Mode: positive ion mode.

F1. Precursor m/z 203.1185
strong (>30%): 203.1183 [C12H15N2O+ (precursor)]
medium (5-30%): 105.0699 [C8H9+] 109.0650 [C7H9O+] 110.0600 [C6H8NO+]
weak (<5%): 136.0766 [C8H10NO+] 158.0957 160.1117 [C11H14N+] 161.0707 [C9H9N2O+] 169.0855 186.0916 [C12H12NO+]
Assignment: Ion formula probably C12H15N2O+. This scan alone may not settle the call. Confidence 0.88. It comes off at 3.7 min.

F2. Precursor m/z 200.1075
strong (>30%): 91.0538 [C7H7+] 105.0701 [C8H9+] 111.0677
medium (5-30%): 98.0601 [C5H8NO+] 108.0444 [C6H6NO+] 110.0601 [C6H8NO+] 123.0801 [C8H11O+] 143.0857 [C11H11+] 160.1117 174.1278
Assignment: Ion formula probably C13H14NO+. Confidence 0.85. It comes off at 3.7 min.

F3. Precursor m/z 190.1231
strong (>30%): 60.0813 [C3H10N+] 105.0702 [C8H9+] 122.0965 [C8H12N+]
medium (5-30%): 91.0542 [C7H7+] 107.9667 119.0852 [C9H11+] 128.0195 136.0759 [C8H10NO+] 147.0811 [C10H11O+] 150.0915 [C9H12NO+]
Assignment: C12H16NO+; most likely C12H15NO as [M+H]+. No structure assigned. Confidence 0.78. It comes off at 3.7 min.

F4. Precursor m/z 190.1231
strong (>30%): 190.1229 [C12H16NO+ (precursor)]
medium (5-30%): 69.0338 [C4H5O+] 91.0542 [C7H7+] 117.0700 [C9H9+] 122.0965 [C8H12N+] 131.0857 [C10H11+] 145.1012 [C11H13+]
weak (<5%): 105.0702 [C8H9+] 148.0764 [C9H10NO+] 173.0954
Assignment: C12H16NO+; most likely C12H15NO as [M+H]+. No structure assigned. Confidence 0.85. It comes off at 3.7 min.

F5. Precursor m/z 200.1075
strong (>30%): 122.0603 [C7H8NO+] 200.1068 [C13H14NO+ (precursor)]
weak (<5%): 95.0853 [C7H11+] 105.0701 [C8H9+] 121.1011 123.0804 [C8H11O+] 130.9666 131.0495 [C9H7O+] 158.0956 196.9035
Assignment: Ion formula probably C13H14NO+. Confidence 0.77. It comes off at 3.7 min.

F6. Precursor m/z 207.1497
strong (>30%): 207.1498 [C12H19N2O+ (precursor)]
medium (5-30%): 84.9599 125.9866 148.1121 [C10H14N+] 162.1282 [C11H16N+] 190.1233 [C12H16NO+]
weak (<5%): 109.0762 [C6H9N2+] 111.0443 151.0870 [C8H11N2O+] 180.1382 [C11H18NO+]
Assignment: Ion formula probably C12H19N2O+. This scan alone may not settle the call. Confidence 0.86. It comes off at 3.7 min.

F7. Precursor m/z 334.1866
strong (>30%): 97.0650 [C6H9O+] 101.0600 [C5H9O2+] 113.0599 [C6H9O2+] 149.0601 [C9H9O2+]
medium (5-30%): 69.0702 [C5H9+] 95.0857 [C7H11+] 109.0652 [C7H9O+] 131.0707 [C6H11O3+] 150.0635 169.0867 [C9H13O3+]
Assignment: C15H28NO7+; most likely C15H24O7 as [M+NH4]+. No structure assigned. Confidence 0.89. It comes off at 3.7 min.
Ranked candidates for C15H24O7 [M+NH4]+: CC1(C)OCC(C2OC(C)(C)OC2C2OC(C)(C)OC2=O)O1: 11% | not listed: 89%

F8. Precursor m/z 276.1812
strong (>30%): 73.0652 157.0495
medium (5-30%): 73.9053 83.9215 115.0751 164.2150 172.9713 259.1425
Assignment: Ion formula probably C13H26NO5+. This scan alone may not settle the call. It comes off at 3.7 min.

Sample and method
Sample origin: Homo sapiens
MS platform: Q Exactive
Study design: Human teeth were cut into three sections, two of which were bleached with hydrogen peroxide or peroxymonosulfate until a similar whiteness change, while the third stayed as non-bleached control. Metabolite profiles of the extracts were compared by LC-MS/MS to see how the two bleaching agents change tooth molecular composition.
Material: tooth crown (enamel and dentin)
Treatment: hydrogen peroxide bleaching
Method: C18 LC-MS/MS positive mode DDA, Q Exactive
Title: phase 3 300 human teeth samples
Tags: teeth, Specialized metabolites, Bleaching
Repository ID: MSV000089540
